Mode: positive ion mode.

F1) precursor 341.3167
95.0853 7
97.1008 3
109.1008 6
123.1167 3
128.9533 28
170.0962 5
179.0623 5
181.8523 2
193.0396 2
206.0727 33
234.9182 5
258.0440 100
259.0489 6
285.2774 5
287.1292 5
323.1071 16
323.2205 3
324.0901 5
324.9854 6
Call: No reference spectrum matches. Formula: undetermined. Low-mass fragments fit 109.1008 C8H13+, 95.0853 C7H11+. Retention time: 532 s.

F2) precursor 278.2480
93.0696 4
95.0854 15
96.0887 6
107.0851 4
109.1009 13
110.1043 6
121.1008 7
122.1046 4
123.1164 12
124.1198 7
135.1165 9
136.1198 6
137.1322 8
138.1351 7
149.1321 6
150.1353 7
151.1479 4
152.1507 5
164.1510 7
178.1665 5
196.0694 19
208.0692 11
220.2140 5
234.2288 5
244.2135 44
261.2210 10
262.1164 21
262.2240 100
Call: Best ion formula, uncertain: C18H32NO+. This scan alone may not settle the call. Some main peaks are unassigned, so the spectrum may be mixed. Retention time: 535 s.

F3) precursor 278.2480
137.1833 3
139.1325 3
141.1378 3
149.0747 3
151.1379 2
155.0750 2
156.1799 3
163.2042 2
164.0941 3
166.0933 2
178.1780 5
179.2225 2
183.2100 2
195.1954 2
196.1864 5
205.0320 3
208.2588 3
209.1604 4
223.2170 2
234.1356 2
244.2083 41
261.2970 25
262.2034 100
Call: Best ion formula, uncertain: C18H32NO+. This scan alone may not settle the call. Some main peaks are unassigned, so the spectrum may be mixed. Retention time: 536 s.

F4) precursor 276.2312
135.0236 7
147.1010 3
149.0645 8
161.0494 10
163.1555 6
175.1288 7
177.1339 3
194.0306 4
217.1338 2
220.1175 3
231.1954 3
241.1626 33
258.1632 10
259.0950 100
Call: The ion is C18H30NO+. This scan alone may not settle the call. Some main peaks are unassigned, so the spectrum may be mixed. Retention time: 540 s.

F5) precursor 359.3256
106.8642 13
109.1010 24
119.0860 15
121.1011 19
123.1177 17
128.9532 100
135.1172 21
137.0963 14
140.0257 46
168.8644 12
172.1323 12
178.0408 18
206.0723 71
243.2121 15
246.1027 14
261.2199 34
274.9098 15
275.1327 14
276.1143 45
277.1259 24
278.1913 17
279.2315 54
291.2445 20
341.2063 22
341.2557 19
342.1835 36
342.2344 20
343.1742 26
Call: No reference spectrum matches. Formula: undetermined. Low-mass fragments fit 137.0963 C9H13O+, 135.1172 C10H15+, 121.1011 C9H13+, 119.0860 C9H11+, 109.1010 C8H13+. Retention time: 545 s.

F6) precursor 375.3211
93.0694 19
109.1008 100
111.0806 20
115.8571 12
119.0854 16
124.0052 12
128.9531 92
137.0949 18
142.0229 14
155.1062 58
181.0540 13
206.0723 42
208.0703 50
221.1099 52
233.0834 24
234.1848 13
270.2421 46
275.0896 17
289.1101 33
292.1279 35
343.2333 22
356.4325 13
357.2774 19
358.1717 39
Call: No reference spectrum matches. Formula: undetermined. Low-mass fragments fit 119.0854 C9H11+, 111.0806 C7H11O+, 109.1008 C8H13+, 93.0694 C7H9+. Retention time: 552 s.

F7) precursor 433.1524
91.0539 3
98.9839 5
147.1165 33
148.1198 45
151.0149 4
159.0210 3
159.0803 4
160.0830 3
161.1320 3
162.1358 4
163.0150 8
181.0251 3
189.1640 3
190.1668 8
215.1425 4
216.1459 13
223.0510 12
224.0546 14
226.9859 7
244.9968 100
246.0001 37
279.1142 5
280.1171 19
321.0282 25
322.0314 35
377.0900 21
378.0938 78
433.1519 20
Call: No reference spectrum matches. Formula: undetermined. Neutral losses: C4H8 to 377.0900. Low-mass fragments fit 147.1165 C11H15+. Retention time: 555 s.

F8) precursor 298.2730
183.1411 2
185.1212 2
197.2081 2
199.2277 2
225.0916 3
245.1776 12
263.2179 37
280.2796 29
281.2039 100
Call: Best ion formula, uncertain: C18H36NO2+. Some main peaks are unassigned, so the spectrum may be mixed. Retention time: 563 s.

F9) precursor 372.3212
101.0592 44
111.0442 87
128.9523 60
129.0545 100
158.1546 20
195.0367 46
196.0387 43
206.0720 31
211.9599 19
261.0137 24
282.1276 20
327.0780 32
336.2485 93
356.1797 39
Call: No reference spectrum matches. Formula: undetermined. Low-mass fragments fit 129.0545 C6H9O3+, 111.0442 C6H7O2+. Retention time: 568 s.

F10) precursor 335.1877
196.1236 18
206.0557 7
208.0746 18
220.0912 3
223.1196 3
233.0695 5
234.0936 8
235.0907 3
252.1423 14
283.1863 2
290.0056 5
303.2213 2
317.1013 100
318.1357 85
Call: The ion is C19H28ClN2O+. This scan alone may not settle the call. Some main peaks are unassigned, so the spectrum may be mixed. Retention time: 587 s.

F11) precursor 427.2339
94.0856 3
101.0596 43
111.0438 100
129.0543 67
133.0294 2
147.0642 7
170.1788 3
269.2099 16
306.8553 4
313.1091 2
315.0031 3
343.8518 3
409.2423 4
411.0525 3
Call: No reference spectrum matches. Formula: undetermined. Low-mass fragments fit 129.0543 C6H9O3+, 111.0438 C6H7O2+, 101.0596 C5H9O2+. Retention time: 606 s.

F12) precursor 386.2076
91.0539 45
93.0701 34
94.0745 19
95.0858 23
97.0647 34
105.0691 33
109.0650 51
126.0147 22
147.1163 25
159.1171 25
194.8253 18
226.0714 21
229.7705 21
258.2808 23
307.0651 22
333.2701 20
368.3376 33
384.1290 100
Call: Best ion formula, uncertain: C19H33NO5P+. Retention time: 608 s.

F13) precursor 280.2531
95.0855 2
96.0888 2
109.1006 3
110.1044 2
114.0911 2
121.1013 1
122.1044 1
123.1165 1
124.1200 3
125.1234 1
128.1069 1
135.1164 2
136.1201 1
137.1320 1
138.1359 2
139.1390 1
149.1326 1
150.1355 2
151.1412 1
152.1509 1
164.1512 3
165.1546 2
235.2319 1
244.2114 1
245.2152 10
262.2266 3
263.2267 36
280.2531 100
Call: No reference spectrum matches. Formula: undetermined. Neutral losses: NH3 to 263.2267. Retention time: 615 s.

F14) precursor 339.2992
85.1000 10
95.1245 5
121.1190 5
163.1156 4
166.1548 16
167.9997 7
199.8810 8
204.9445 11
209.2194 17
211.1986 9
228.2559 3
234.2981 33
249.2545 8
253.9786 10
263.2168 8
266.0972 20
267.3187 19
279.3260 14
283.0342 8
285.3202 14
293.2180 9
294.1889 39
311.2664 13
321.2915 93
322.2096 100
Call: The ion is C20H39N2O2+. This scan alone may not settle the call. Retention time: 622 s.

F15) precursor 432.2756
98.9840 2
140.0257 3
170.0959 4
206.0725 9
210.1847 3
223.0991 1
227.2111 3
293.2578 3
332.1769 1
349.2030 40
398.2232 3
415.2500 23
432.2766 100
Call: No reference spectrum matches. Formula candidates: C25H39ClN3O+ (score 0.76, explains 90%). Top candidate: [M+H]+ of C25H38ClN3O. Assuming C25H39ClN3O+: assigned ions: 415.2500 C25H36ClN2O+, 349.2030 C20H30ClN2O+, 293.2578 C18H33N2O+, 227.2111 C13H27N2O+, 210.1847 C13H24NO+, 206.0725 C12H13ClN+, 170.0959 C12H12N+, 140.0257 C7H7ClN+. Neutral losses: NH3 to 415.2500. Retention time: 622 s.

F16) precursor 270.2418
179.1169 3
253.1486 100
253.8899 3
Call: Best ion formula, uncertain: C16H32NO2+. Some main peaks are unassigned, so the spectrum may be mixed. Retention time: 628 s.

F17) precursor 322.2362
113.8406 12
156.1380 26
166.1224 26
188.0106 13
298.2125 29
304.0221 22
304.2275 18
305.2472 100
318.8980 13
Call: Best ion formula, uncertain: C19H32NO3+. Retention time: 630 s.

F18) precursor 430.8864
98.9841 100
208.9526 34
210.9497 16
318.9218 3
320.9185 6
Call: Likely inorganic or metal-containing ion. (p = 0.80). Retention time: 643 s.

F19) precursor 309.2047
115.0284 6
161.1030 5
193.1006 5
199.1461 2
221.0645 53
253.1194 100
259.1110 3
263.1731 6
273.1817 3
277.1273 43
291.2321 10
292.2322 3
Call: The ion is C18H29O4+. This scan alone may not settle the call. Some main peaks are unassigned, so the spectrum may be mixed. Retention time: 648 s.

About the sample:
Sample origin: Mus musculus
MS platform: LTQ Orbitrap Velos
Material: brain cortex
Treatment: wild-type West Nile virus
Time: 2 days
Method: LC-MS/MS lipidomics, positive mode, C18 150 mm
Strain: C57BL/6J
Extract: MPLEx chloroform/methanol, lipid phase
Data set: Mouse cortex lipidome response to West Nile Virus
Repository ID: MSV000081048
